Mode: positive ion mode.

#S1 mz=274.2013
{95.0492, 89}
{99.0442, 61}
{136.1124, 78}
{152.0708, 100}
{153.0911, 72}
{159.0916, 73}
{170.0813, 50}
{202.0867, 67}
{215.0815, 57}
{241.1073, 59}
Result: Ion formula probably C14H28NO4+. Some main peaks are unassigned, so the spectrum may be mixed. It comes off at 124 s.

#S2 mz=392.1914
{125.0600, 2}
{149.0235, 16} <C8H5O3+>
{153.0548, 16} <C8H9O3+>
{154.0633, 2}
{170.0574, 3}
{185.0813, 100} <C9H13O4+>
{186.0846, 10}
Result: Likely formula C17H26O9 ([M+NH4]+, ion C17H30NO9+). It comes off at 125 s.

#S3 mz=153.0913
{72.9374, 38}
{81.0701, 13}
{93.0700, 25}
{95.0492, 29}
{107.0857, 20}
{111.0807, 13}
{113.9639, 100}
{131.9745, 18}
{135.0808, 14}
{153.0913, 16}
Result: Ion formula C9H13O2+; adduct and structure open. Some main peaks are unassigned, so the spectrum may be mixed. It comes off at 121 s.

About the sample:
Species: Homo sapiens
Acquired on: Q Exactive
Study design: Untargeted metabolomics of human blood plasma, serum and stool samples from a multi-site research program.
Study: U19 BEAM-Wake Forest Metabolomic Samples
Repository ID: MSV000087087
